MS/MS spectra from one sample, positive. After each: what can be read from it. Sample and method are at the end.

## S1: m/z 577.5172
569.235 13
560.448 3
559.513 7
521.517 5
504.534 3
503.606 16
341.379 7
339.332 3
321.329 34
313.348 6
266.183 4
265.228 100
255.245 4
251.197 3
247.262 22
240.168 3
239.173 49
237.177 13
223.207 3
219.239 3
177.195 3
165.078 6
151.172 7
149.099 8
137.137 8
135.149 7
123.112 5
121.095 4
The ion is C37H69O4+. This scan alone may not settle the call. Much of the strong signal is not assigned to this ion. Elutes at 4759 s.

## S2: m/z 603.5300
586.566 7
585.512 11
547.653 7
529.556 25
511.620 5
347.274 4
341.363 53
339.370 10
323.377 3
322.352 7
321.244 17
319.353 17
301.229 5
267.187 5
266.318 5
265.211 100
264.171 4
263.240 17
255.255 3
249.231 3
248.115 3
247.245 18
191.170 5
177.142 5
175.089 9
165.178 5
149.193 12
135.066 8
Tentative composition C39H71O4+. This scan alone may not settle the call. Elutes at 4710 s.

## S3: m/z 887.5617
869.150 3
645.680 3
630.591 3
627.555 100 C38H75O6+
605.632 22
603.542 3
343.298 2
341.320 3
282.986 66
Tentatively the lipid PI 38:4 (C47H83O13P, [M+H]+). This scan alone may not settle the call. Elutes at 4698 s.

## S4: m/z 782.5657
724.514 12
723.520 100 C41H74NO7P+•
641.601 3
627.602 2
599.584 16
537.478 6
523.518 5
509.524 7
184.022 13
Likely formula C44H80NO8P ([M+H]+, ion C44H81NO8P+). This scan alone may not settle the call. Elutes at 4732 s.

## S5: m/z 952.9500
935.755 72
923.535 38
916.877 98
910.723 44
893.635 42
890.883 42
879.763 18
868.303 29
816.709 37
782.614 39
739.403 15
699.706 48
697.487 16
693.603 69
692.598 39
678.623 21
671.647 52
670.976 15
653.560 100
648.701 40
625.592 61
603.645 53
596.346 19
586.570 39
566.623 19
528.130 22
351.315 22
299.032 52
Tentative composition C61H124NO5+. The selected precursor is its M+2 isotope peak. Elutes at 4746 s.

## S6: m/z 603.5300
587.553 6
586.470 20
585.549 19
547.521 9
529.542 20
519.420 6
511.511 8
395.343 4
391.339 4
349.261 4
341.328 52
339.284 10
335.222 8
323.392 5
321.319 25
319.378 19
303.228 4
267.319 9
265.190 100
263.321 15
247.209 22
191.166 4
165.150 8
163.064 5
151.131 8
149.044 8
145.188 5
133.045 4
Tentative composition C39H71O4+. This scan alone may not settle the call. Much of the strong signal is not assigned to this ion. Elutes at 4772 s.

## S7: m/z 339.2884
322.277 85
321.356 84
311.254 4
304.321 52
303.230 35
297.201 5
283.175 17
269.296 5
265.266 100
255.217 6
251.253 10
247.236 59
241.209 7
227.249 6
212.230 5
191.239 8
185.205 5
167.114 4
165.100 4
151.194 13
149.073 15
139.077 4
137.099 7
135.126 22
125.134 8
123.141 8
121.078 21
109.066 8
Tentative composition C21H39O3+. This scan alone may not settle the call. Much of the strong signal is not assigned to this ion. Elutes at 4735 s.

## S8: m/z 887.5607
870.748 3
869.876 3
869.144 2
853.987 2
804.258 2
772.774 2
645.648 4
628.676 3
627.552 99 C38H75O6+
606.232 2
605.520 32
587.706 2
284.070 2
283.047 100
265.057 3
The ion is C45H85NaO13P+. Class: Glycerophospholipids. This scan alone may not settle the call. Elutes at 4762 s.

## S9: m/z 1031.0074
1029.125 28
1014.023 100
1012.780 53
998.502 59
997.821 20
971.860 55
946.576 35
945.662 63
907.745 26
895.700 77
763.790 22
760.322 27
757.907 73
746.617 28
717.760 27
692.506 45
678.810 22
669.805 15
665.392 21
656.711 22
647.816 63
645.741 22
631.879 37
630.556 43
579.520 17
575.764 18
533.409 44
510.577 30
Tentative composition C67H132NO5+. This scan alone may not settle the call. Elutes at 4636 s.

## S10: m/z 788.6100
771.596 4
770.860 4
746.566 2
745.540 4
729.509 4
647.634 5 C43H83O3+
603.557 20
185.076 7
184.025 100 C7H6NO5+
Tentative composition C44H87NO8P+. This scan alone may not settle the call. Elutes at 4676 s.

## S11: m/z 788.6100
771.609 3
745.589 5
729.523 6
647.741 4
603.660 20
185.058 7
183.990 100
Tentative composition C44H87NO8P+. This scan alone may not settle the call. Elutes at 4739 s.

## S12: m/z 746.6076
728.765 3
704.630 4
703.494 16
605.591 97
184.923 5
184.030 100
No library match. Tentative formulas, best first: C49H80NO4+ (61% of fragment height). Neutral losses: C2H8NO4P to 605.591. Elutes at 4754 s.

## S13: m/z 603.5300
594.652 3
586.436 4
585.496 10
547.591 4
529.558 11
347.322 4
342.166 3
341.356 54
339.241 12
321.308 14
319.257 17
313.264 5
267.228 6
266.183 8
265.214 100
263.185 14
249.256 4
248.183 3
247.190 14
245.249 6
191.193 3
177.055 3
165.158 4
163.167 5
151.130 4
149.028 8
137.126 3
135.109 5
Tentative composition C39H71O4+. This scan alone may not settle the call. Elutes at 4645 s.

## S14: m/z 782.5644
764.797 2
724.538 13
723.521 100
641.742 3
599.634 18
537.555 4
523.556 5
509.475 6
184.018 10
Tentative composition C42H82NNaO8P+. This scan alone may not settle the call. Elutes at 4650 s.

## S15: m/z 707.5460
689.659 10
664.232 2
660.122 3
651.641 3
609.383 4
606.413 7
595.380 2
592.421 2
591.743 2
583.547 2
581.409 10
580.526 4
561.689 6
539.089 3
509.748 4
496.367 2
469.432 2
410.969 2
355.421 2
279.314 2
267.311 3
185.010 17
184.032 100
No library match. Tentative formulas, best first: C41H76N2O5P+ (52% of fragment height). Elutes at 4741 s.

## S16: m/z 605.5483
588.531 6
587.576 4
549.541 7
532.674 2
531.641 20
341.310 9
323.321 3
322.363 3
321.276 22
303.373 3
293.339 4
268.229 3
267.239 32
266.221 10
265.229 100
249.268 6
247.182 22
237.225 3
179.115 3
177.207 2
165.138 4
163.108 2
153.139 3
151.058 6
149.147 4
Tentative composition C39H73O4+. This scan alone may not settle the call. Elutes at 4653 s.

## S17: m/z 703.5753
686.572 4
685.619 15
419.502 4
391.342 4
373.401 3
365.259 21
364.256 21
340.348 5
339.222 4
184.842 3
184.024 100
Tentative composition C39H80N2O6P+. This scan alone may not settle the call. Elutes at 4648 s.

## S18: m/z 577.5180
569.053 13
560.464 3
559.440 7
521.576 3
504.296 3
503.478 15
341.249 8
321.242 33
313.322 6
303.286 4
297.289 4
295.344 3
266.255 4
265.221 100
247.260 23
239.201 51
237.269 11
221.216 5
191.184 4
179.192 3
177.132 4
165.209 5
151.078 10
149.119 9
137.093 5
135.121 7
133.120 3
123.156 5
Tentative composition C37H69O4+. Elutes at 4695 s.

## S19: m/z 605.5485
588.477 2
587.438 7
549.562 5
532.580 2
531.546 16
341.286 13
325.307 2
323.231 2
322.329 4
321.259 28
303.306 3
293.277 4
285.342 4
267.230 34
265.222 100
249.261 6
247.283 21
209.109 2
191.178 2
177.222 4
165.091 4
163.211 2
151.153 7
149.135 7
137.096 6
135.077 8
Tentative composition C39H73O4+. Elutes at 4716 s.

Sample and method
Source: Homo sapiens
Acquired on: LTQ Orbitrap Velos
Preparation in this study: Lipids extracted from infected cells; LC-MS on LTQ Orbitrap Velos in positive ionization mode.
Strain: 2B4
Material: cells
Method: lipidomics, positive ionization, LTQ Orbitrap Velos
Time: 36 h post-infection
Treatment: icSARS-CoV infection
Dose: MOI 5
Study: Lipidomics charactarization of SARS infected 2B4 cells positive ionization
Keywords: proteomics
Repository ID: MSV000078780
